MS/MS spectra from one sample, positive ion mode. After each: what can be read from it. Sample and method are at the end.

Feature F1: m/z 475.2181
strong (>30%): 163.1117 181.1222 475.2148
medium (5-30%): 121.1014 135.1170 145.1013 337.2069 337.2424
weak (<5%): 73.0289 93.0706
Interpretation: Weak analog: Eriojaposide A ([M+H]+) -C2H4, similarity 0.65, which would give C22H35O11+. Fragments with one fitting formula: 163.1117 C11H15O+, 145.1013 C11H13+, 135.1170 C10H15+, 121.1014 C9H13+. Eluted at 4.7 min.

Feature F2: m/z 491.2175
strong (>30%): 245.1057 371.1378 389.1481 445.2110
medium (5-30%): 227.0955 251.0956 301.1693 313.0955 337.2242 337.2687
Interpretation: Ranked ion formulas (unconfirmed): C20H35N4O8S+ (score 0.21, explains 88%). Eluted at 5.9 min.

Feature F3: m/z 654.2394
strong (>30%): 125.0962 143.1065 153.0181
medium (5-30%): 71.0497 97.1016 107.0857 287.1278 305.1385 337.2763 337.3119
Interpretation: Peaks explained: 153.0181 C7H5O4+, 143.1065 C8H15O2+, 125.0962 C8H13O+. Ion C30H40NO15+, likely [M+NH4]+ of C30H36O15; structure open. Estimated probability 0.85. Eluted at 5.5 min.

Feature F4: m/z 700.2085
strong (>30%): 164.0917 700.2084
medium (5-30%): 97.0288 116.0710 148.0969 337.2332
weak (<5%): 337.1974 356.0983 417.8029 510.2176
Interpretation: Fragments with one fitting formula: 148.0969 C6H14NO3+, 116.0710 C5H10NO2+, 97.0288 C5H5O2+. Eluted at 3.7 min.

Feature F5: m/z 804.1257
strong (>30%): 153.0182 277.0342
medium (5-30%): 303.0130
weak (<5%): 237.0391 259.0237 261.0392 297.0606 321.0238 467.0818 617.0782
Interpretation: Tentatively O=C(OC1OC2COC(=O)c3cc(O)c(O)c(O)c3-c3c(cc(O)c(O)c3O)C(=O)OC(C2O)C1OC(=O)c1cc(O)c(O)c(O)c1)c1cc(O)c(O)c(O)c1 or a related isomer (C34H26O22, [M+NH4]+). Estimated probability 0.52. Eluted at 3.6 min.

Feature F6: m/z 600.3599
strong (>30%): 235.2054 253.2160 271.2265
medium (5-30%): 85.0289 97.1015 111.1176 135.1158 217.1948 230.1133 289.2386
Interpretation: Fragments with one fitting formula: 97.1015 C7H13+, 85.0289 C4H5O2+. Eluted at 5.2 min.

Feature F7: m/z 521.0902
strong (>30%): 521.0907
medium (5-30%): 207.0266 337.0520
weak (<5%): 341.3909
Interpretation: The ion is C21H22NaO14+. Eluted at 3.4 min.

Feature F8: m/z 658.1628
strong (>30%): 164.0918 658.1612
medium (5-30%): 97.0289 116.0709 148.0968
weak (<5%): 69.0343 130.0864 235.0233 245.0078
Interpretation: Ranked ion formulas (unconfirmed): C27H32NO18+ (score 0.65, explains 96%). Fragments with one fitting formula: 148.0968 C6H14NO3+, 116.0709 C5H10NO2+, 97.0289 C5H5O2+. Eluted at 1.9 min.

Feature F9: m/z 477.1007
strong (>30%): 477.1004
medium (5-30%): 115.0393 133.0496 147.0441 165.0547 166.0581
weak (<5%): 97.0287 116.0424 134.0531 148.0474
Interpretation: Tentatively COc1cc(O)ccc1OC1OC(COC(=O)c2cc(O)c(O)c(O)c2)C(O)C(O)C1O or a related isomer (C20H22O12, [M+Na]+). Another ion of the same compound would help confirm this. Estimated probability 0.52. Eluted at 3.7 min.

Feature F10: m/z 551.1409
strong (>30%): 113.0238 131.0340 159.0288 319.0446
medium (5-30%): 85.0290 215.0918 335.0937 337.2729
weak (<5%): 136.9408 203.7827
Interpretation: Assigned ions: 319.0446 C15H11O8+, 159.0288 C6H7O5+, 131.0340 C5H7O4+. Tentative composition C25H27O14+. Estimated probability 0.74. Eluted at 5.4 min.

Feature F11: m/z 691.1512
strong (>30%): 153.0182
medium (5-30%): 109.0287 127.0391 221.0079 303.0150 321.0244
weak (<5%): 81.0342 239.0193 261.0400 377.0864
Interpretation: Tentative composition C31H31O18+. Estimated probability 0.84. Eluted at 5.3 min.

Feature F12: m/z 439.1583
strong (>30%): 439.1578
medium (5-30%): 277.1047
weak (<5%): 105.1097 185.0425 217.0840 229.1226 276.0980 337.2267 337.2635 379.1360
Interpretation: Assigned ions: 379.1360 C17H24NaO8+, 277.1047 C13H18NaO5+, 229.1226 C15H17O2+, 217.0840 C11H14NaO3+, 185.0425 C6H10NaO5+. Tentative composition C19H28NaO10+. Estimated probability 0.74. Eluted at 4.9 min.

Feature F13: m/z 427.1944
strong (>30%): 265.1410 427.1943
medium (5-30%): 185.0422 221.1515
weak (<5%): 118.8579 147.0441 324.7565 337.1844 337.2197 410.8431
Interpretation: The ion is C19H32NaO9+. This scan alone may not settle the call. Estimated probability 0.96. Eluted at 4.0 min.

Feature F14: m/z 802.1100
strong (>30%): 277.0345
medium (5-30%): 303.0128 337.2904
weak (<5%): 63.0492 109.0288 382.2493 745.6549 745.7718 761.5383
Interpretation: Tentatively Pedunculagin, O=C1OCC2OC(O)C3OC(=O)c4cc(O)c(O)c(O)c4-c4c(cc(O)c(O)c4O)C(=O)OC3C2OC(=O)c2cc(O)c(O)c(O)c2-c2c1cc(O)c(O)c2O or a related isomer (C34H24O22, [M+NH4]+). Likely class: Tannins. Estimated probability 0.50. Eluted at 2.8 min.
Ranked candidates for C34H24O22 [M+NH4]+: Pedunculagin, O=C1OCC2OC(O)C3OC(=O)c4cc(O)c(O)c(O)c4-c4c(cc(O)c(O)c4O)C(=O)OC3C2OC(=O)c2cc(O)c(O)c(O)c2-c2c1cc(O)c(O)c2O: 10%; not listed: 90%

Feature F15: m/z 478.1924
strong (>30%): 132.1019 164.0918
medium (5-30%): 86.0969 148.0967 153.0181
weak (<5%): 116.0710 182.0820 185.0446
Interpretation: Tentative composition C20H32NO12+. Likely class: Pyridines and derivatives. This scan alone may not settle the call. Estimated probability 0.85. Eluted at 2.2 min.

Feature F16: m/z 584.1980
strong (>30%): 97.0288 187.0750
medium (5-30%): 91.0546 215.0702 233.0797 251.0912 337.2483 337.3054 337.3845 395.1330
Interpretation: Tentative composition C26H34NO14+. Estimated probability 0.75. Eluted at 5.2 min.

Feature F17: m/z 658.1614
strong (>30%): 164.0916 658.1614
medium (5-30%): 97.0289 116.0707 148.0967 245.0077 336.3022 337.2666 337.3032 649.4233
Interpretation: Fragments with one fitting formula: 148.0967 C6H14NO3+, 116.0707 C5H10NO2+, 97.0289 C5H5O2+. Eluted at 2.3 min.

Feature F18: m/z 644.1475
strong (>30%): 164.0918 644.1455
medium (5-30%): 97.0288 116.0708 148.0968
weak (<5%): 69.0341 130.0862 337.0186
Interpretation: Ranked ion formulas (unconfirmed): C26H30NO18+ (score 0.47, explains 100%). Fragments with one fitting formula: 148.0968 C6H14NO3+, 116.0708 C5H10NO2+, 97.0288 C5H5O2+. Eluted at 1.9 min.

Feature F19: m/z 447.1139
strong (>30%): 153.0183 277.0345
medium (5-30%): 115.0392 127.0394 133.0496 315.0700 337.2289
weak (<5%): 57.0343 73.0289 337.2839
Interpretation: Tentative composition C18H23O13+. Estimated probability 0.55. Eluted at 4.8 min.

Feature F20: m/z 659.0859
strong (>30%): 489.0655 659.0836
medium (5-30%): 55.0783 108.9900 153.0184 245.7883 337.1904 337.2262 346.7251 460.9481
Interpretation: Ion C27H24NaO18+, likely [M+Na]+ of C27H24O18; structure open. Estimated probability 0.87. Eluted at 3.8 min.
Ranked candidates for C27H24O18 [M+Na]+: 1,2,6-Trigalloylglucose, O=C(OCC1OC(OC(=O)c2cc(O)c(O)c(O)c2)C(OC(=O)c2cc(O)c(O)c(O)c2)C(O)C1O)c1cc(O)c(O)c(O)c1: 30%; not listed: 70%

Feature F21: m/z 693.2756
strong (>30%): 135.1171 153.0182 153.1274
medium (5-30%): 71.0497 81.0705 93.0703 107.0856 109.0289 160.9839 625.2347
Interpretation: Ranked ion formulas (unconfirmed): C34H45O15+ (score 0.89, explains 83%). Top candidate: [M+H]+ of C34H44O15. Fragments with one fitting formula: 153.1274 C10H17O+, 135.1171 C10H15+, 109.0289 C6H5O2+, 107.0856 C8H11+, 93.0703 C7H9+, 81.0705 C6H9+, 71.0497 C4H7O+. Eluted at 6.1 min.

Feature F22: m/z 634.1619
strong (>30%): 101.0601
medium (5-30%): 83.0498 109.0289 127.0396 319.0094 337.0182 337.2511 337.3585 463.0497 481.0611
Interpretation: Fragments with one fitting formula: 127.0396 C6H7O3+, 109.0289 C6H5O2+, 101.0601 C5H9O2+, 83.0498 C5H7O+. Eluted at 3.2 min.

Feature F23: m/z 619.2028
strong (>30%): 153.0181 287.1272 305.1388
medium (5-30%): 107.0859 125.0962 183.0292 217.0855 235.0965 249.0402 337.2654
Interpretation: Tentative composition C30H35O14+. This scan alone may not settle the call. Estimated probability 0.66. Eluted at 5.5 min.

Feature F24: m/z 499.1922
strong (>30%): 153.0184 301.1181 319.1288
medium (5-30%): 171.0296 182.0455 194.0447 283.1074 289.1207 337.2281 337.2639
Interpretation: Fragment formulas: 319.1288 C16H19N2O5+, 301.1181 C16H17N2O4+, 194.0447 C9H8NO4+, 182.0455 C8H8NO4+, 171.0296 C7H7O5+, 153.0184 C7H5O4+. Ion C22H31N2O11+, likely [M+H]+ of C22H30N2O11; structure open. Estimated probability 0.81. Eluted at 3.4 min.

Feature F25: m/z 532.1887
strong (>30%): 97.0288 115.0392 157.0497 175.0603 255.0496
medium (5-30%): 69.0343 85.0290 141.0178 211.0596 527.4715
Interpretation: Fragments with one fitting formula: 157.0497 C7H9O4+, 115.0392 C5H7O3+, 97.0288 C5H5O2+, 85.0290 C4H5O2+. Eluted at 1.9 min.

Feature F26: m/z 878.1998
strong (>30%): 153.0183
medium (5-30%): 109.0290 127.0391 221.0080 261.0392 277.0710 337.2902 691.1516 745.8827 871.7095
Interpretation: Fragments with one fitting formula: 127.0391 C6H7O3+, 109.0290 C6H5O2+. Eluted at 5.8 min.

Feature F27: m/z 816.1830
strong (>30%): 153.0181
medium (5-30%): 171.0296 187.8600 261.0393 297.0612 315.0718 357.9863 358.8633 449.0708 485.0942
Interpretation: Ion C33H38NO23+, likely [M+NH4]+ of C33H34O23; structure open. Estimated probability 0.73. Eluted at 3.5 min.

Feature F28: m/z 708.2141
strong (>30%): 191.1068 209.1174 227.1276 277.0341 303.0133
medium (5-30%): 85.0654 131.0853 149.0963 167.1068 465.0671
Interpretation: The ion is C32H38NO17+. This scan alone may not settle the call. Estimated probability 0.92. Eluted at 4.7 min.

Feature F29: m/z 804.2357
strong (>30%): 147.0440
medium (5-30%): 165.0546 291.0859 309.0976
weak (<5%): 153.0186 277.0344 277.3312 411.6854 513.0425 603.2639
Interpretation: Peaks explained: 165.0546 C9H9O3+, 147.0440 C9H7O2+. Tentative composition C37H42NO19+. Estimated probability 0.84. Eluted at 4.9 min.

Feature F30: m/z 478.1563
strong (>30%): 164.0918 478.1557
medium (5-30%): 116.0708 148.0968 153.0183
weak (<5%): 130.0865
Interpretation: Ranked ion formulas (unconfirmed): C19H28NO13+ (score 0.88, explains 92%); C20H32NO8S2+ (score 0.08, explains 92%). Fragments with one fitting formula: 148.0968 C6H14NO3+, 116.0708 C5H10NO2+. Eluted at 1.9 min.

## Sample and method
Species: Sarcococca ruscifolia
MS platform: Orbitrap Fusion
Material: leaf
Setting: botanical garden, adult live plants
Data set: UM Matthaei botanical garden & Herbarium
